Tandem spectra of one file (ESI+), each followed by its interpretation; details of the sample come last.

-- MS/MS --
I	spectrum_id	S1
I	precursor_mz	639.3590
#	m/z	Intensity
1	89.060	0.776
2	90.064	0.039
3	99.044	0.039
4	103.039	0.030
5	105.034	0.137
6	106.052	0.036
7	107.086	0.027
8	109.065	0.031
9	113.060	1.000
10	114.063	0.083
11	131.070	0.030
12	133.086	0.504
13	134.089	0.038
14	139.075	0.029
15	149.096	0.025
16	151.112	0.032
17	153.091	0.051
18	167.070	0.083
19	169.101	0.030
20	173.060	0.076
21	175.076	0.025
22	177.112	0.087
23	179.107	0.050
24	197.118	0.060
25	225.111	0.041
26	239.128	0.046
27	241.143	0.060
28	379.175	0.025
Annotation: Fragments with one fitting formula: 89.060 C4H9O2+. Possible markers: 89.060 (polyethylene glycol unit). Candidate ion formulas, none certain: C30H55O14+ (score 0.24, explains 87%). Elutes at 12.0 min.

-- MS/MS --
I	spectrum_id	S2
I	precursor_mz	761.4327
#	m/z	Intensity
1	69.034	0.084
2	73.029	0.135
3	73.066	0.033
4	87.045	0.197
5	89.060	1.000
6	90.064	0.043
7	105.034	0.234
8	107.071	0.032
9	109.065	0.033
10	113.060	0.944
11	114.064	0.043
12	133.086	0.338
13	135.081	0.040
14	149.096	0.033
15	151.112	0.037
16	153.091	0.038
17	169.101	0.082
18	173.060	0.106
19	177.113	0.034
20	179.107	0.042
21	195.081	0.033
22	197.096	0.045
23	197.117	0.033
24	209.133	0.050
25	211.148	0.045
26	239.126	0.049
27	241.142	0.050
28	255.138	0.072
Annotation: Fragments with one fitting formula: 89.060 C4H9O2+, 87.045 C4H7O2+, 73.029 C3H5O2+. Possible markers: 89.060 (polyethylene glycol unit). Elutes at 12.1 min.

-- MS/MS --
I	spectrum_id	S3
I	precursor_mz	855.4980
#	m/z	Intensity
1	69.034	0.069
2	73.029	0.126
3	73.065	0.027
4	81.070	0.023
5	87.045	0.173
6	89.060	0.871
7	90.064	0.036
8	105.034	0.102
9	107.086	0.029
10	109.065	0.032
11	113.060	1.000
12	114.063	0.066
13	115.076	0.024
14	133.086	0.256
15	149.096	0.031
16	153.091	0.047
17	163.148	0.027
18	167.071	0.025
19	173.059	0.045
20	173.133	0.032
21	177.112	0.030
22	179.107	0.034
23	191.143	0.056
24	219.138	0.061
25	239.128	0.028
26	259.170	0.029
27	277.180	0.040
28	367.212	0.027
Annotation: Fragments with one fitting formula: 89.060 C4H9O2+, 87.045 C4H7O2+, 73.029 C3H5O2+. Possible markers: 89.060 (polyethylene glycol unit). Elutes at 12.1 min.

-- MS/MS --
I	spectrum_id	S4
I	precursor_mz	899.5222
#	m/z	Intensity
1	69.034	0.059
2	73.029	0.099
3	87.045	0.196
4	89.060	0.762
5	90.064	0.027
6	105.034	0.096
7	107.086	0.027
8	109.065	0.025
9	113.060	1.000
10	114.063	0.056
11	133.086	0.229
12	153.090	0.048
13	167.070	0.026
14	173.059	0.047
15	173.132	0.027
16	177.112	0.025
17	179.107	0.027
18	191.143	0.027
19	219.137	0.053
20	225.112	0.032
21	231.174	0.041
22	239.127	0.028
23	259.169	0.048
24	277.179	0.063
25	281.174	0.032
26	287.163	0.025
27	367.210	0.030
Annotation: Fragments with one fitting formula: 89.060 C4H9O2+, 87.045 C4H7O2+, 73.029 C3H5O2+. Possible markers: 89.060 (polyethylene glycol unit). Elutes at 12.1 min.

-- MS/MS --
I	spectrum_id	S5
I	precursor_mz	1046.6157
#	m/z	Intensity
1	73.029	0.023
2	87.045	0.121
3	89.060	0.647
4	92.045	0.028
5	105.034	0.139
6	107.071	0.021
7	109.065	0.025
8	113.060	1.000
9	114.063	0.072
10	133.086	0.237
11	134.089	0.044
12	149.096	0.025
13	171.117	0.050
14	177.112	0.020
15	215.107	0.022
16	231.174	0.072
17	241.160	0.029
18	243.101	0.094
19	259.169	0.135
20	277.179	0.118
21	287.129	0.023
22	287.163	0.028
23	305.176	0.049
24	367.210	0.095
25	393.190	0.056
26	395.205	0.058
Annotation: Fragments with one fitting formula: 89.060 C4H9O2+, 87.045 C4H7O2+. Possible markers: 89.060 (polyethylene glycol unit). Elutes at 12.0 min.

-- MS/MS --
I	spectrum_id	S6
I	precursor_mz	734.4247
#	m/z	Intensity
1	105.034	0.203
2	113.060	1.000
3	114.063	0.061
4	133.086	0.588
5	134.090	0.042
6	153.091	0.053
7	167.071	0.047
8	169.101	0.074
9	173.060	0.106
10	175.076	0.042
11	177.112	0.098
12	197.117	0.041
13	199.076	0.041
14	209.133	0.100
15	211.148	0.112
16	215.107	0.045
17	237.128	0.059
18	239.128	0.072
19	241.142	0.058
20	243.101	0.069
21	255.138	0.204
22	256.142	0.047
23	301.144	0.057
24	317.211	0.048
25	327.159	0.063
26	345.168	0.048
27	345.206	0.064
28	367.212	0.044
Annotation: Candidate ion formulas, none certain: C43H60NO9+ (score 0.17, explains 93%). Elutes at 12.1 min.

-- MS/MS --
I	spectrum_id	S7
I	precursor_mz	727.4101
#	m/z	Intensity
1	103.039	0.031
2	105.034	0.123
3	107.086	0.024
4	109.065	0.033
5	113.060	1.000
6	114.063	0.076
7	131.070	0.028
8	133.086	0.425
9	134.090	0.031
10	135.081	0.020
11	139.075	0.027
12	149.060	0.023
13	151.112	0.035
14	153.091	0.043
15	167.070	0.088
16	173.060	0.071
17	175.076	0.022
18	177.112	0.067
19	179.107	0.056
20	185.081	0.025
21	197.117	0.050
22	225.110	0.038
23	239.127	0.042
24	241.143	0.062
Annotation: Candidate ion formulas, none certain: C34H63O16+ (score 0.37, explains 89%). Elutes at 12.1 min.

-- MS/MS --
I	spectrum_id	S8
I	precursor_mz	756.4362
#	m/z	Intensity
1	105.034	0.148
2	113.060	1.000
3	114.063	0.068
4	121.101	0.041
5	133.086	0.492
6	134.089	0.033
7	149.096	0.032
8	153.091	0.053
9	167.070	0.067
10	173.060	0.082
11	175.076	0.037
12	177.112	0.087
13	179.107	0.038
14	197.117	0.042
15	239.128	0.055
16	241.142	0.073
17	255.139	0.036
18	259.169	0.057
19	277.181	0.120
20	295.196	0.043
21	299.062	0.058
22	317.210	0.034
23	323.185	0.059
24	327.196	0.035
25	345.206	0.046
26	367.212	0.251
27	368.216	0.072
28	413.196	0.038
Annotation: Candidate ion formulas, none certain: C35H66NO16+ (score 0.26, explains 96%). Elutes at 12.1 min.

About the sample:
Species: Theonella swinhoei
Acquired on: Q Exactive
Strain: yellow chemotype
Project: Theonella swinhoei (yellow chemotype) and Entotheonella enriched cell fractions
